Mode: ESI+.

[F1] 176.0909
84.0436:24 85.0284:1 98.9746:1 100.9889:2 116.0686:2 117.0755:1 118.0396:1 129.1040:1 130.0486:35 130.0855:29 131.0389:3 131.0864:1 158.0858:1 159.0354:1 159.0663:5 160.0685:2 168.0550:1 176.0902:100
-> Likely Poly(gamma-ethyl L-glutamate), CCOC(=O)CCC(N)C(=O)O (C7H13NO4, [M+H]+). (p = 0.74). Observed at 0.4 min.
Possible structures for C7H13NO4 [M+H]+ (probability): Poly(gamma-ethyl L-glutamate), CCOC(=O)CCC(N)C(=O)O: 0.74; none of these: 0.26

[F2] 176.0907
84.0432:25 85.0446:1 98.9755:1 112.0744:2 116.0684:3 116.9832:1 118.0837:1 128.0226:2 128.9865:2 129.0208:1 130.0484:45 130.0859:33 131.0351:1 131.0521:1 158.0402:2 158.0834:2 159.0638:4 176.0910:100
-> Likely Poly(gamma-ethyl L-glutamate), CCOC(=O)CCC(N)C(=O)O (C7H13NO4, [M+H]+). Class: Carboxylic acids and derivatives. (p = 0.74). Observed at 0.4 min.
Possible structures for C7H13NO4 [M+H]+ (probability): Poly(gamma-ethyl L-glutamate), CCOC(=O)CCC(N)C(=O)O: 0.74; none of these: 0.26

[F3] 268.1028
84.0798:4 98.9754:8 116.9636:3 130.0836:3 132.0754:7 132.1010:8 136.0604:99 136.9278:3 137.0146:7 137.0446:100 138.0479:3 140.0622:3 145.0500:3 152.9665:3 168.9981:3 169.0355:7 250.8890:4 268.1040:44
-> Ion C10H14N5O4+, likely [M+H]+ of C10H13N5O4; structure open. This scan alone may not settle the call. (p = 0.83). Observed at 0.4 min.
Possible structures for C10H13N5O4 [M+H]+ (probability): Adenosine, Nc1ncnc2c1ncn2C1OC(CO)C(O)C1O: 0.24; 2-(6-aminopurin-9-yl)-5-methoxyoxolane-3,4-diol, COC1OC(n2cnc3c(N)ncnc32)C(O)C1O: 0.07; 2-(hydroxymethyl)-5-(2-imino-1H-purin-9-yl)oxolane-3,4-diol, N=c1nc2c(c[nH]1)ncn2C1OC(CO)C(O)C1O: 0.04; none of these: 0.65

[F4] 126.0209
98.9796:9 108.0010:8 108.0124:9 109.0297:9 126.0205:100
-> Composition C2H8NO3S+; not identified further. This scan alone may not settle the call. Observed at 0.4 min.

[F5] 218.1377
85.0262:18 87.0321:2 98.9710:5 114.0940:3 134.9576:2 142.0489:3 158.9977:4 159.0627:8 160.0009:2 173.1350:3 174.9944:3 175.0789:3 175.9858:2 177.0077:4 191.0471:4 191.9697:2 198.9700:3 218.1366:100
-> Tentative composition C10H20NO4+. Observed at 0.4 min.

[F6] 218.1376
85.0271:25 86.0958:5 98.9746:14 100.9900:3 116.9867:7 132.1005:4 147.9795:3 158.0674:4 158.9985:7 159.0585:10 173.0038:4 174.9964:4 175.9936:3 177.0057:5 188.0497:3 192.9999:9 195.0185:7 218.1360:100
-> Tentative composition C10H20NO4+. Observed at 0.4 min.

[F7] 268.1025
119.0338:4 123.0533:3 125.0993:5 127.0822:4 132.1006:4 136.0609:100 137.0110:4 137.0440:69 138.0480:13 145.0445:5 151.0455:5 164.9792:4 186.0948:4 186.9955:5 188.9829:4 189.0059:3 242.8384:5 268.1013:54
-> Likely Adenosine, Nc1ncnc2c1ncn2C1OC(CO)C(O)C1O (C10H13N5O4, [M+H]+). Class: Purine nucleosides. (p = 0.77). Observed at 0.4 min.
Possible structures for C10H13N5O4 [M+H]+ (probability): Adenosine, Nc1ncnc2c1ncn2C1OC(CO)C(O)C1O: 0.77; none of these: 0.23

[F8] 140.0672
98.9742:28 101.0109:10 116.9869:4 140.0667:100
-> Tentative composition C5H11NNaO2+. Another ion of the same compound would help confirm this. Observed at 0.4 min.

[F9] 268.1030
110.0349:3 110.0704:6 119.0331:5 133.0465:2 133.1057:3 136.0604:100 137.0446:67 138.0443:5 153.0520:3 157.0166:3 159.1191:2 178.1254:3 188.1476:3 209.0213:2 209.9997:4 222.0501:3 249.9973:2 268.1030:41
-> Likely Adenosine, Nc1ncnc2c1ncn2C1OC(CO)C(O)C1O (C10H13N5O4, [M+H]+). Class: Purine nucleosides. (p = 0.80). Observed at 0.5 min.
Possible structures for C10H13N5O4 [M+H]+ (probability): Adenosine, Nc1ncnc2c1ncn2C1OC(CO)C(O)C1O: 0.80; none of these: 0.20

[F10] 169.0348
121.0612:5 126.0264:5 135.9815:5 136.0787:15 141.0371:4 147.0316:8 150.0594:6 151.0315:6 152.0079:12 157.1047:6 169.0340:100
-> Composition C5H5N4O3+; not identified further. This scan alone may not settle the call. Observed at 0.5 min.

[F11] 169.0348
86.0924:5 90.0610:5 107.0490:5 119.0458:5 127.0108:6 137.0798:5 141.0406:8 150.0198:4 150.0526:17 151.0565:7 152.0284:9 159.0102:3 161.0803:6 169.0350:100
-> Composition C5H5N4O3+; not identified further. This scan alone may not settle the call. Observed at 0.5 min.

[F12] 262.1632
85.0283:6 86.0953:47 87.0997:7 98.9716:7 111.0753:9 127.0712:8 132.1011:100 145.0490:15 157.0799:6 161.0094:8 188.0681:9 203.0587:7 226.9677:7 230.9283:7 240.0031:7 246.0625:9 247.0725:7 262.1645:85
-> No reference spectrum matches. Tentative formulas, best first: C12H24NO5+ (score 0.39, explains 47%). Fragments with one fitting formula: 86.0953 C5H12N+, 85.0283 C4H5O2+. Commonly read as 86.0953 (leucine or isoleucine immonium), though other structures fit. Observed at 0.5 min.

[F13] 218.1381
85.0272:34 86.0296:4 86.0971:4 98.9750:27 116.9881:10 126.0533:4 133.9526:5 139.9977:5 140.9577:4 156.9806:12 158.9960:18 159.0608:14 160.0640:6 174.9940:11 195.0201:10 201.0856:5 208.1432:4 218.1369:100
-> Main product ions: 86.0971 C5H12N+, 85.0272 C4H5O2+. Tentative composition C10H20NO4+. Observed at 0.5 min.

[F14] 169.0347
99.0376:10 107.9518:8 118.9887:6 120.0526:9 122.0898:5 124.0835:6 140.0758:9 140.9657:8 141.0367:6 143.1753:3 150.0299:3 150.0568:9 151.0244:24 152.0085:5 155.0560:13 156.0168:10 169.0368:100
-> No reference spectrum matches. No formula scored well. Precursor loses NH3 to 152.0085, H2O to 151.0244. Observed at 0.5 min.

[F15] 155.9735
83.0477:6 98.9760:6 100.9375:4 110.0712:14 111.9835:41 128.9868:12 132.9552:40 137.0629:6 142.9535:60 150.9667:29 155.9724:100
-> Likely inorganic or metal-containing ion. (p = 0.80). Observed at 0.5 min.

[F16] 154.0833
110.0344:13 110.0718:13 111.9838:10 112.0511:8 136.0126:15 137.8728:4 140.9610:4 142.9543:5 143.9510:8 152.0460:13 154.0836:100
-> Composition C6H13NNaO2+; not identified further. Another ion of the same compound would help confirm this. Observed at 0.5 min.

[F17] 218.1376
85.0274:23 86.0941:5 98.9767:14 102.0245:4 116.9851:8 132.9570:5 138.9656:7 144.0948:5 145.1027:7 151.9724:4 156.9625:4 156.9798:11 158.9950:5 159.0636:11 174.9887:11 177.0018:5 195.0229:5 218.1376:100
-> Main product ions: 159.0636 C7H11O4+, 85.0274 C4H5O2+. Tentative composition C10H20NO4+. Observed at 0.5 min.

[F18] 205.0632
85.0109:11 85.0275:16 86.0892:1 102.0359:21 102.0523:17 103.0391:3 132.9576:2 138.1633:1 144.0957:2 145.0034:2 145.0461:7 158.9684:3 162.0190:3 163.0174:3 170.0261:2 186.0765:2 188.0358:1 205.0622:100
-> Ion C7H13N2O3S+, likely [M+H]+ of C7H12N2O3S; structure open. Class: Carboxylic acids and derivatives. This scan alone may not settle the call. (p = 0.80). Observed at 0.6 min.
Possible structures for C7H12N2O3S [M+H]+ (probability): 2-[(2-methyl-1,3-thiazolidine-4-carbonyl)amino]acetic acid, CC1NC(C(=O)NCC(=O)O)CS1: 0.27; none of these: 0.73

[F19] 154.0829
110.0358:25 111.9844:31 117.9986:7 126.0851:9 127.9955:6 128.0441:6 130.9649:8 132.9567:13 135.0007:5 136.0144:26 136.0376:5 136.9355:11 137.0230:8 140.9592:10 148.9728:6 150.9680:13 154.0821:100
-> Tentative composition C6H13NNaO2+. Another ion of the same compound would help confirm this. Observed at 0.6 min.

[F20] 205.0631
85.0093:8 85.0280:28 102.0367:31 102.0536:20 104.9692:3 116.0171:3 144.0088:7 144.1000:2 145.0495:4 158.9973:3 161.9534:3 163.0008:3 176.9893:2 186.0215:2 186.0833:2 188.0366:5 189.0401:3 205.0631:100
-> Ion C7H13N2O3S+, likely [M+H]+ of C7H12N2O3S; structure open. Class: Carboxylic acids and derivatives. (p = 0.81). Observed at 0.6 min.
Possible structures for C7H12N2O3S [M+H]+ (probability): 2-[(2-methyl-1,3-thiazolidine-4-carbonyl)amino]acetic acid, CC1NC(C(=O)NCC(=O)O)CS1: 0.32; none of these: 0.68

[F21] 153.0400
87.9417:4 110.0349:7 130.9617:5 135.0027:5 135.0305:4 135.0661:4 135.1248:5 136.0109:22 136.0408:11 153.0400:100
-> Main product ions: 135.0305 C5H3N4O+, 110.0349 C4H4N3O+. [M+H]+ of C5H4N4O2; best candidate, uncertain: Oxypurinol, O=c1nc2[nH][nH]cc-2c(=O)[nH]1. Observed at 0.6 min.

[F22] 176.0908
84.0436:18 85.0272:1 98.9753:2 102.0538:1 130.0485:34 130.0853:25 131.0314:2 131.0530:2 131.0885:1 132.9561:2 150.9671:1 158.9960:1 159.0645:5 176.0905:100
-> Fragments: 159.0645 C7H11O4+, 130.0853 C6H12NO2+, 130.0485 C5H8NO3+, 84.0436 C4H6NO+. Likely Poly(gamma-ethyl L-glutamate), CCOC(=O)CCC(N)C(=O)O (C7H13NO4, [M+H]+). Class: Carboxylic acids and derivatives. (p = 0.75). Observed at 0.7 min.
Possible structures for C7H13NO4 [M+H]+ (probability): Poly(gamma-ethyl L-glutamate), CCOC(=O)CCC(N)C(=O)O: 0.75; none of these: 0.25

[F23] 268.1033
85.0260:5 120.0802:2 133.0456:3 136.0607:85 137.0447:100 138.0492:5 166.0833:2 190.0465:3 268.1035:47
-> Likely Adenosine, Nc1ncnc2c1ncn2C1OC(CO)C(O)C1O (C10H13N5O4, [M+H]+). Class: Purine nucleosides. (p = 0.79). Observed at 0.7 min.
Possible structures for C10H13N5O4 [M+H]+ (probability): Adenosine, Nc1ncnc2c1ncn2C1OC(CO)C(O)C1O: 0.79; none of these: 0.21

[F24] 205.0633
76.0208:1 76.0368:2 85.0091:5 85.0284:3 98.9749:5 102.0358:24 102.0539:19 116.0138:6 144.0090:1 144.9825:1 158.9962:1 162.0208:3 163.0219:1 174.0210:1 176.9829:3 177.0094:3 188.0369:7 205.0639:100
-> Fragments: 102.0539 C4H8NO2+, 102.0358 C4H8NS+. Ion C7H13N2O3S+, likely [M+H]+ of C7H12N2O3S; structure open. Class: Carboxylic acids and derivatives. (p = 0.84). Observed at 0.7 min.
Possible structures for C7H12N2O3S [M+H]+ (probability): 2-[(2-methyl-1,3-thiazolidine-4-carbonyl)amino]acetic acid, CC1NC(C(=O)NCC(=O)O)CS1: 0.32; none of these: 0.68

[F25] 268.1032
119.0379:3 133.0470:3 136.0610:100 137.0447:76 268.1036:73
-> Likely Adenosine, Nc1ncnc2c1ncn2C1OC(CO)C(O)C1O (C10H13N5O4, [M+H]+). Class: Purine nucleosides. (p = 0.81). Observed at 0.7 min.
Possible structures for C10H13N5O4 [M+H]+ (probability): Adenosine, Nc1ncnc2c1ncn2C1OC(CO)C(O)C1O: 0.81; none of these: 0.19

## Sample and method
Source: Mus musculus
Instrument: maXis
Health: autism spectrum disorder model
Project: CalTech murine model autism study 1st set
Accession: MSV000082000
